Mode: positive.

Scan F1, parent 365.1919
94.0645 7 C6H8N+
98.0593 29 C5H8NO+
99.0444 7 C5H7O2+
99.0628 8
100.0385 4 C4H6NO2+
100.0764 7 C5H10NO+
102.0571 7
112.0740 9
114.0531 4
116.0695 18 C5H10NO2+
122.0606 6 C7H8NO+
135.0910 8 C8H11N2+
140.0711 21 C7H10NO2+
141.0769 4
153.1024 18 C8H13N2O+
158.0807 10 C7H12NO3+
189.1236 25 C8H17N2O3+
196.0985 4
207.1333 13 C8H19N2O4+
242.1092 6
284.1146 6 C13H18NO6+
302.1225 6 C13H20NO7+
305.1671 4
315.1546 20 C14H23N2O6+
333.1649 100 C14H25N2O7+
334.1677 15
347.1784 6 C15H27N2O7+
365.1915 13 C15H29N2O8+ (precursor)
Call: Ion formula probably C15H29N2O8+. Estimated probability 0.71. Retention time: 0.4 min.

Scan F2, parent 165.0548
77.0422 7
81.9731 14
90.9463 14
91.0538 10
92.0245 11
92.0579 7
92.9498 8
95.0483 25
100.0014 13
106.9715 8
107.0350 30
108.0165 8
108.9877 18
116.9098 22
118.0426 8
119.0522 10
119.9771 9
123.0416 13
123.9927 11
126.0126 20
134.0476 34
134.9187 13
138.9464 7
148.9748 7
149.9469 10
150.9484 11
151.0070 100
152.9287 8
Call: Ion formula probably C9H9O3+. Much of the strong signal is not assigned to this ion. Retention time: 0.5 min.

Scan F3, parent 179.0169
84.9588 9
90.9843 6
100.0791 6
101.0034 100 C2H6NaOS+
102.0034 6
102.9965 4
107.0023 5
108.9902 6
109.0084 4
110.0070 5
111.0059 4
116.0045 14
117.0008 4
118.0022 6
119.0042 5
119.9510 4
121.9953 5
125.0096 11 C3H9OS2+
126.0087 10
134.9775 5
137.9687 4
139.9583 4
140.0123 5
144.9933 8
147.9939 6
153.9559 4
157.0123 4
161.0005 7
Call: Ion formula probably C4H12NaO2S2+. This ion alone may not settle the call. Estimated probability 0.75. Retention time: 1.7 min.

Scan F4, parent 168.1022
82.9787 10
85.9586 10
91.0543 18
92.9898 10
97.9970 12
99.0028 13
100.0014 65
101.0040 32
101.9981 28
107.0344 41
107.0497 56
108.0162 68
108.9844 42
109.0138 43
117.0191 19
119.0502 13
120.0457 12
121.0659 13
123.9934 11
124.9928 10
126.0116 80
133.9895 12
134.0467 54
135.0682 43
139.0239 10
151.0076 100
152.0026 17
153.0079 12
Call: Ion formula probably C9H14NO2+. Much of the strong signal is not assigned to this ion. Retention time: 0.4 min.

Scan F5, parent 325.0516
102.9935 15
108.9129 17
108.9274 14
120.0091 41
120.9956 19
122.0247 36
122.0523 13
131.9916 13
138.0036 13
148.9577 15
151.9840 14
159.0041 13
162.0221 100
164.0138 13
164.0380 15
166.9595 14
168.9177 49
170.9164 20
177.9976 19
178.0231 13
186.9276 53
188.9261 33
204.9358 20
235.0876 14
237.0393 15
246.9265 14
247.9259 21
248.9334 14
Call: The ion is C10H17N2O6S2+. A better scan would help confirm this. Retention time: 0.9 min.

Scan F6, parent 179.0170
55.9668 3
73.0166 3
74.0582 4
80.9432 4
91.0544 4
91.9672 5
98.9838 5
100.9824 5
101.0027 100 C2H6NaOS+
102.9951 3
107.9966 5
108.9959 5
109.9923 4
110.0080 5
110.9920 7 C2H7OS2+
116.0048 4
117.0031 20
117.9433 4
117.9985 5
119.0004 4
119.9531 4
125.0110 8
126.0097 5
127.0078 3
130.0053 3
140.9713 3
149.0038 4
159.0102 9
Call: Ion formula probably C4H12NaO2S2+. This ion alone may not settle the call. Estimated probability 0.70. Retention time: 0.7 min.

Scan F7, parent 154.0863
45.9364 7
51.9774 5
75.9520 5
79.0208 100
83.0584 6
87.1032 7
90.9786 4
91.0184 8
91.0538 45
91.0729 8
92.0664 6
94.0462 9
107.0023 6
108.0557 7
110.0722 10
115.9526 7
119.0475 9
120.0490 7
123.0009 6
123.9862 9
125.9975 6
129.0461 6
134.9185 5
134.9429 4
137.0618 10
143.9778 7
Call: The ion is C8H12NO2+. Much of the strong signal is not assigned to this ion. Retention time: 0.4 min.

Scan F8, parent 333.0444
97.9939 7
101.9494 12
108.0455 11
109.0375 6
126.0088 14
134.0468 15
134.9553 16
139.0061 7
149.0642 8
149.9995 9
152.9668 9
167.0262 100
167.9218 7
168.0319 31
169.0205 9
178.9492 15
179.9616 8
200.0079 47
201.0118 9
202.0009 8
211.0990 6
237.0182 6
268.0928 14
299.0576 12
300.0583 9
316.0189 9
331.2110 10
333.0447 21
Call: Possibly a dimer of the ion at 167.0262. Precursor loses H2S to 299.0576. Fragments with one fitting formula: 108.0455 C6H6NO+. Retention time: 2.7 min.

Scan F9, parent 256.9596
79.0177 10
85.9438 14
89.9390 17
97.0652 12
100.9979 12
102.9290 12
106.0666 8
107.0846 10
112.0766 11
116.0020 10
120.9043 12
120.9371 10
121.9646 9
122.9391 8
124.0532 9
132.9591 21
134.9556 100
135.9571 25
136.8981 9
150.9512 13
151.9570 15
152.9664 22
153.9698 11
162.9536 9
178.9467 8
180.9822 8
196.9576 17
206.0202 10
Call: Not annotated. Retention time: 1.4 min.

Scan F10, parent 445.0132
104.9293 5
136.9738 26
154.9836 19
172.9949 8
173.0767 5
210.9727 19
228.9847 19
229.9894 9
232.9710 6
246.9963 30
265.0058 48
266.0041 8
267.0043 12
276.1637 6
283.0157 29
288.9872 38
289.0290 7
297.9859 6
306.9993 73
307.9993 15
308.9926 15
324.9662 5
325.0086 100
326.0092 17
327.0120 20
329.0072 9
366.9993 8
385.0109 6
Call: Candidate ion formulas, none certain: C10H15N4O12P2+ (100% of fragment height). Retention time: 1.0 min.

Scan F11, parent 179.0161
75.0899 4
93.0821 5
98.9941 6
99.9716 5
101.0029 100 C2H6NaOS+
102.0038 8
102.9970 8
107.9916 4
108.9938 5
109.0084 3
110.0062 5
116.0053 4
117.0006 13
117.9995 4
119.0035 5
119.9993 5
121.9953 4
126.0088 5
126.9924 4
138.0060 5
140.9776 4
142.9728 4
143.9348 5
157.0061 4
167.9577 4
168.9588 4
174.9842 4
176.9928 5
Call: Ion formula probably C4H12NaO2S2+. This ion alone may not settle the call. Estimated probability 0.89. Retention time: 1.4 min.

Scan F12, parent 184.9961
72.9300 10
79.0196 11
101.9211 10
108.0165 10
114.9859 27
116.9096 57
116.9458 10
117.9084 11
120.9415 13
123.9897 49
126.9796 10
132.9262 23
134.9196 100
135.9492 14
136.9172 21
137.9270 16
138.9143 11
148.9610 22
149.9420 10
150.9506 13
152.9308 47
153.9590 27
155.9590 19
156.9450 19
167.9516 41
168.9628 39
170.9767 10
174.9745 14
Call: Likely inorganic or metal-containing ion. Estimated probability 0.80. Retention time: 1.9 min.

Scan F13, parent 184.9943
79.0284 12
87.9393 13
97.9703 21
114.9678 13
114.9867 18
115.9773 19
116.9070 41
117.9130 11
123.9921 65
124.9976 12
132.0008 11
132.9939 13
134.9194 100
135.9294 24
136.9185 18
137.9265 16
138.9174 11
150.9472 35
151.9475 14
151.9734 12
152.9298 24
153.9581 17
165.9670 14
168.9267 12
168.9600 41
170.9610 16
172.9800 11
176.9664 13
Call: Likely inorganic or metal-containing ion. A better scan would help confirm this. Estimated probability 0.77. Retention time: 2.6 min.

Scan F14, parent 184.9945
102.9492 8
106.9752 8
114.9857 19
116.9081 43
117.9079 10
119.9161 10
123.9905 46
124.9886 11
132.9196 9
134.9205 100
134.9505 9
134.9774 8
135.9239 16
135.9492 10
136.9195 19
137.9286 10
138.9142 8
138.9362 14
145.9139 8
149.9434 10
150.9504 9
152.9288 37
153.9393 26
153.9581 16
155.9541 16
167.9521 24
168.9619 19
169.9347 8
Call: Likely inorganic or metal-containing ion. Estimated probability 0.80. Retention time: 1.0 min.

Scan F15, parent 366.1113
105.9173 8
113.0364 10
114.0367 53 C5H8NS+
133.0514 9
134.0593 14 C8H8NO+
160.0413 100 C6H10NO2S+
160.0745 9 C10H10NO+
161.0460 18
161.0662 9
162.1276 11 C11H16N+
183.9632 9
188.9879 9
191.0594 9 C13H7N2+
205.0685 8 C12H13OS+
213.0696 14 C9H13N2O2S+
220.0623 9 C8H14NO4S+
222.0724 10
225.0661 23 C13H9N2O2+
226.0806 9
227.1609 8
228.0787 9 C9H14N3O2S+
230.0632 9 C13H12NOS+
234.0787 9 C9H16NO4S+
234.9965 8
242.0765 9
248.9099 9
250.0562 9
308.1303 17
Call: C16H20N3O5S+; most likely C16H19N3O5S as [M+H]+. No structure assigned. Estimated probability 0.98. Retention time: 2.8 min.
Possible structures for C16H19N3O5S [M+H]+ (probability): 30% Amoxicillin, CC1(C)SC2C(NC(=O)C(N)c3ccc(O)cc3)C(=O)N2C1C(=O)O; 16% amoxicillin diketopiperazine, CC1(C)SC(C2NC(=O)C(c3ccc(O)cc3)NC2=O)NC1C(=O)O; 54% other

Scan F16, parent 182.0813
77.0381 6 C6H5+
91.0544 100 C7H7+
92.0559 18
95.0482 45 C6H7O+
101.0047 14
102.0073 6
103.0533 8 C8H7+
107.0490 25 C7H7O+
108.0472 6
114.9148 10
114.9868 10
115.9757 9
116.9087 44
116.9836 7
117.9712 11
118.0625 17
119.0483 59 C8H7O+
120.0528 14
123.0437 44 C7H7O2+
123.9900 58
132.9239 8
134.9194 82
136.0753 45 C8H10NO+
149.9430 9
150.9499 13
152.9294 21
153.9376 8
167.9536 20
Call: The ion is C9H12NO3+. A better scan would help confirm this. Estimated probability 0.98. Retention time: 0.4 min.
Possible structures for C9H11NO3 [M+H]+ (probability): 14% Tyrosine, NC(Cc1ccc(O)cc1)C(=O)O; 5% 3-Hydroxyphenylalanine, NC(Cc1cccc(O)c1)C(=O)O; 3% o-Tyrosine, NC(Cc1ccccc1O)C(=O)O; 78% other

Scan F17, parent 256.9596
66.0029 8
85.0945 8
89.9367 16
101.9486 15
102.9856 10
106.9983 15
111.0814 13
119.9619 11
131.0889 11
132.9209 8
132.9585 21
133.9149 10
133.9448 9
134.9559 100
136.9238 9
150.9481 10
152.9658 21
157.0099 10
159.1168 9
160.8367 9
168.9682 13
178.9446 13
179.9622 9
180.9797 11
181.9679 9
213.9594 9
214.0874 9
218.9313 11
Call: No annotation. Retention time: 2.5 min.

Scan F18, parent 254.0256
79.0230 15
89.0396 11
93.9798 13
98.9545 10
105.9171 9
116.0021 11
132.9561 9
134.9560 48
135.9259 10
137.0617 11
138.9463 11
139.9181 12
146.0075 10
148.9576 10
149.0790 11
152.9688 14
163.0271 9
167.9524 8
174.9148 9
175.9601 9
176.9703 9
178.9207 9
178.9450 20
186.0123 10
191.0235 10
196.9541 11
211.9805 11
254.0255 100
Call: Ion formula probably C9H9ClN5S+. A better scan would help confirm this. Retention time: 1.1 min.

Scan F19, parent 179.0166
79.0195 7
84.9570 14
85.0890 10
98.9526 6
101.0026 100 C2H6NaOS+
102.0074 17
102.9966 13
106.9982 7 C3H7S2+
107.9979 8
108.9939 8
109.9958 7
116.0018 14
116.0339 6
117.0002 8
117.9965 8
118.9582 6 CH4NaOS2+
119.0144 9
119.9183 7
124.9642 6
125.0110 10
129.0054 9
130.0054 5
134.9521 7
134.9775 7
147.9961 7
152.9930 6
163.0450 5
Call: Ion formula probably C4H12NaO2S2+. This ion alone may not settle the call. Estimated probability 0.70. Retention time: 2.3 min.

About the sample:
Acquired on: maXis
Sample metadata: run type: standard; material: 137 standards mixture; method: maXis, positive mode; dose: 5uM
Data set: 137 Standards maXis No Background Positive
Accession: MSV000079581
